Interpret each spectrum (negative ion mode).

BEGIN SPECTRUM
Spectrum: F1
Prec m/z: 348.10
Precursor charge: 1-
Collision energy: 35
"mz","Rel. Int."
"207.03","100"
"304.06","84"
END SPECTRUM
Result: [M-H]- of C16H19N3O4S; a weak lead is Ampicillin, CC1(C)SC2C(NC(=O)C(N)c3ccccc3)C(=O)N2C1C(=O)O or something close to it. This scan alone may not settle the call. Observed at 3.7 min.
Ranked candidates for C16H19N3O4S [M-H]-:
- 68% Ampicillin, CC1(C)SC2C(NC(=O)C(N)c3ccccc3)C(=O)N2C1C(=O)O
- 3% Penicillin T, CC1(C)SC2C(NC(=O)Cc3ccc(N)cc3)C(=O)N2C1C(=O)O
- 29% something else

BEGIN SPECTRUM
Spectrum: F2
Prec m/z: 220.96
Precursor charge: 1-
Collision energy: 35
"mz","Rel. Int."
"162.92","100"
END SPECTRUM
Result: The ion is C8H5Cl2O3-. The selected precursor is its M+2 isotope peak. Observed at 3.8 min.

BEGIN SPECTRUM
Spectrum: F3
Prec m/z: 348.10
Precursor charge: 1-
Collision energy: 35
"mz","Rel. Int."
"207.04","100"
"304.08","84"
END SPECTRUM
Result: [M-H]- of C16H19N3O4S; a weak lead is Ampicillin, CC1(C)SC2C(NC(=O)C(N)c3ccccc3)C(=O)N2C1C(=O)O or something close to it. This scan alone may not settle the call. Observed at 3.8 min.
Ranked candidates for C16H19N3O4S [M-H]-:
- 68% Ampicillin, CC1(C)SC2C(NC(=O)C(N)c3ccccc3)C(=O)N2C1C(=O)O
- 3% Penicillin T, CC1(C)SC2C(NC(=O)Cc3ccc(N)cc3)C(=O)N2C1C(=O)O
- 29% something else

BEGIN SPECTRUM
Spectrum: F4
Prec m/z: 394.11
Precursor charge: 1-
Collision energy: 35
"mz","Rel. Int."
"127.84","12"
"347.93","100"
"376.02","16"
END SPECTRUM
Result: Ion formula probably C17H20N3O6S-. This ion alone may not settle the call. Observed at 3.7 min.

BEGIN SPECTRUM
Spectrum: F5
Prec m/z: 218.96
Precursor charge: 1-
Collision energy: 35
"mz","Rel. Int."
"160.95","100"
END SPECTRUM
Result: Ion formula probably C8H5Cl2O3-. Observed at 3.8 min.

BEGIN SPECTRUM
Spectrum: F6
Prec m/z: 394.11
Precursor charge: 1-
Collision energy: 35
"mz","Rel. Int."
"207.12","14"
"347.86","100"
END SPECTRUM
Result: Ion formula probably C17H20N3O6S-. This ion alone may not settle the call. Observed at 3.8 min.

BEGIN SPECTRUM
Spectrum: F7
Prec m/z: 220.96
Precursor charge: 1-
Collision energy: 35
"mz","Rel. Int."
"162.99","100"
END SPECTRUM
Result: The ion is C8H5Cl2O3-. The selected precursor is its M+2 isotope peak. Observed at 3.7 min.

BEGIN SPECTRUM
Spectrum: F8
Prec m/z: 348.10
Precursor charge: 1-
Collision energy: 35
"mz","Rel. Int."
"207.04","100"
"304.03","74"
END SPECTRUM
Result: Ion formula probably C16H18N3O4S-. This scan alone may not settle the call. Observed at 3.7 min.

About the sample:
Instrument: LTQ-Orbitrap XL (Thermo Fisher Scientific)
Sample: a blank or control run
Dataset: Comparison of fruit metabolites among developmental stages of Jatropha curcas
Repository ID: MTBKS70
